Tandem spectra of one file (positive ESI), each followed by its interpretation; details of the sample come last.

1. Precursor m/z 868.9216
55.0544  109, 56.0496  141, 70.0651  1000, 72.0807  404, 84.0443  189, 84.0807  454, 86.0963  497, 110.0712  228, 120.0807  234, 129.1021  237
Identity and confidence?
Low-mass fragments fit 86.0963 C5H12N+, 84.0807 C5H10N+, 70.0651 C4H8N+. Often a marker: 86.0963 (leucine or isoleucine immonium), 84.0807 (lysine or pipecolate immonium), 70.0651 (proline immonium); isomers are possible. It comes off at 5.2 min.

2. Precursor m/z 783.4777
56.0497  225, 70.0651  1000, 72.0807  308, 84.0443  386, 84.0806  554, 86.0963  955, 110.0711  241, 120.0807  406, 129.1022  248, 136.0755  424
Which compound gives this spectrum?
Low-mass fragments fit 86.0963 C5H12N+, 84.0806 C5H10N+, 70.0651 C4H8N+. Often a marker: 86.0963 (leucine or isoleucine immonium), 84.0806 (lysine or pipecolate immonium), 70.0651 (proline immonium); isomers are possible. It comes off at 5.2 min.

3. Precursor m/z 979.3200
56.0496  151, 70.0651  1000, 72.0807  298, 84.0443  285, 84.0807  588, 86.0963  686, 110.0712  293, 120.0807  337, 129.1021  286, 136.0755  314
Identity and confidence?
Low-mass fragments fit 86.0963 C5H12N+, 84.0807 C5H10N+, 70.0651 C4H8N+. Often a marker: 86.0963 (leucine or isoleucine immonium), 84.0807 (lysine or pipecolate immonium), 70.0651 (proline immonium); isomers are possible. It comes off at 5.3 min.

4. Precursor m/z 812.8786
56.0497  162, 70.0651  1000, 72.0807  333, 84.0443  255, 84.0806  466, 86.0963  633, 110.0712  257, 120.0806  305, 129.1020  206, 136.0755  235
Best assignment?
Low-mass fragments fit 86.0963 C5H12N+, 84.0806 C5H10N+, 70.0651 C4H8N+. Often a marker: 84.0806 (lysine or pipecolate immonium), 70.0651 (proline immonium); isomers are possible. It comes off at 5.3 min.

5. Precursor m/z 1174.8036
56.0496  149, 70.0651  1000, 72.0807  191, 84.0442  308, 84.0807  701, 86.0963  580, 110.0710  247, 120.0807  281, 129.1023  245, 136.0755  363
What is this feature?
Low-mass fragments fit 86.0963 C5H12N+, 84.0807 C5H10N+, 70.0651 C4H8N+. Often a marker: 86.0963 (leucine or isoleucine immonium), 84.0807 (lysine or pipecolate immonium), 70.0651 (proline immonium); isomers are possible. It comes off at 5.3 min.

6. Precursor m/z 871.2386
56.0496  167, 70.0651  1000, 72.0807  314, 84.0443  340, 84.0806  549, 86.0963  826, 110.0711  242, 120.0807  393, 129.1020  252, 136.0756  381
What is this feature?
Low-mass fragments fit 86.0963 C5H12N+, 84.0806 C5H10N+, 70.0651 C4H8N+. Often a marker: 86.0963 (leucine or isoleucine immonium), 84.0806 (lysine or pipecolate immonium), 70.0651 (proline immonium); isomers are possible. It comes off at 5.3 min.

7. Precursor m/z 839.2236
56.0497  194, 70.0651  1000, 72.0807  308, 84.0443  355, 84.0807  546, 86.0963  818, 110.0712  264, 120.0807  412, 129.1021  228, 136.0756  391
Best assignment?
Low-mass fragments fit 86.0963 C5H12N+, 84.0807 C5H10N+, 70.0651 C4H8N+. Often a marker: 86.0963 (leucine or isoleucine immonium), 84.0807 (lysine or pipecolate immonium), 70.0651 (proline immonium); isomers are possible. It comes off at 5.3 min.

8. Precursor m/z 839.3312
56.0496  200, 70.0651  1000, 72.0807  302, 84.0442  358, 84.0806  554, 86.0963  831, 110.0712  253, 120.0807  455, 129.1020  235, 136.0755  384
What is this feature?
Low-mass fragments fit 86.0963 C5H12N+, 84.0806 C5H10N+, 70.0651 C4H8N+. Often a marker: 86.0963 (leucine or isoleucine immonium), 84.0806 (lysine or pipecolate immonium), 70.0651 (proline immonium); isomers are possible. It comes off at 5.3 min.

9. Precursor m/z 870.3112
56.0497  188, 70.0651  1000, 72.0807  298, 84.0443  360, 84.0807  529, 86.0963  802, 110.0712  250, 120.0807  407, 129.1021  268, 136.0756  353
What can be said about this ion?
Low-mass fragments fit 86.0963 C5H12N+, 84.0807 C5H10N+, 70.0651 C4H8N+. Often a marker: 86.0963 (leucine or isoleucine immonium), 84.0807 (lysine or pipecolate immonium), 70.0651 (proline immonium); isomers are possible. It comes off at 5.3 min.

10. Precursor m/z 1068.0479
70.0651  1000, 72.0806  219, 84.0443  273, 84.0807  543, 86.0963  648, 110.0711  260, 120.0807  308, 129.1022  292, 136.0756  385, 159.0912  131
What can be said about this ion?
Low-mass fragments fit 86.0963 C5H12N+, 84.0807 C5H10N+, 70.0651 C4H8N+. Often a marker: 86.0963 (leucine or isoleucine immonium), 84.0807 (lysine or pipecolate immonium), 70.0651 (proline immonium); isomers are possible. It comes off at 5.3 min.

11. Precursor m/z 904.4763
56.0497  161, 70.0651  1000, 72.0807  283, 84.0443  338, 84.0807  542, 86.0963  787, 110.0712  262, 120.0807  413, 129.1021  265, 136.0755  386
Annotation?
Low-mass fragments fit 86.0963 C5H12N+, 84.0807 C5H10N+, 70.0651 C4H8N+. Often a marker: 86.0963 (leucine or isoleucine immonium), 84.0807 (lysine or pipecolate immonium), 70.0651 (proline immonium); isomers are possible. It comes off at 5.3 min.

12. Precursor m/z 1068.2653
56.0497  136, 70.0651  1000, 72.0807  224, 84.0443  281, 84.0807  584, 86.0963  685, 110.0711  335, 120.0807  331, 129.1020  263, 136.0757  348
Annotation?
Low-mass fragments fit 86.0963 C5H12N+, 84.0807 C5H10N+, 70.0651 C4H8N+. Often a marker: 86.0963 (leucine or isoleucine immonium), 84.0807 (lysine or pipecolate immonium), 70.0651 (proline immonium); isomers are possible. It comes off at 5.3 min.

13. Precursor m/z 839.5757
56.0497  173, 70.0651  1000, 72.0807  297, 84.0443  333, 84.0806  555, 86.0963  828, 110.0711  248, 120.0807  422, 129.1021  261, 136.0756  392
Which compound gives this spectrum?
Low-mass fragments fit 86.0963 C5H12N+, 84.0806 C5H10N+, 70.0651 C4H8N+. Often a marker: 86.0963 (leucine or isoleucine immonium), 84.0806 (lysine or pipecolate immonium), 70.0651 (proline immonium); isomers are possible. It comes off at 5.3 min.

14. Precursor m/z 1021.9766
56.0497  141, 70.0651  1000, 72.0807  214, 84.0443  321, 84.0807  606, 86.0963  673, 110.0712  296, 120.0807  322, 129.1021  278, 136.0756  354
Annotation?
Low-mass fragments fit 86.0963 C5H12N+, 84.0807 C5H10N+, 70.0651 C4H8N+. Often a marker: 86.0963 (leucine or isoleucine immonium), 84.0807 (lysine or pipecolate immonium), 70.0651 (proline immonium); isomers are possible. It comes off at 5.3 min.

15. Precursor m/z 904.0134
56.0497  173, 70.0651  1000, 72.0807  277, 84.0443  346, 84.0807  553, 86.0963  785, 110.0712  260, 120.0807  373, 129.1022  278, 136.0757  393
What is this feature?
Low-mass fragments fit 86.0963 C5H12N+, 84.0807 C5H10N+, 70.0651 C4H8N+. Often a marker: 86.0963 (leucine or isoleucine immonium), 84.0807 (lysine or pipecolate immonium), 70.0651 (proline immonium); isomers are possible. It comes off at 5.4 min.

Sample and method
Species: Mus musculus
Instrument: Q Exactive
Material: liver
Genotype: wild type
Extract: 70% methanol
Title: BAAT knockout mouse metabolome
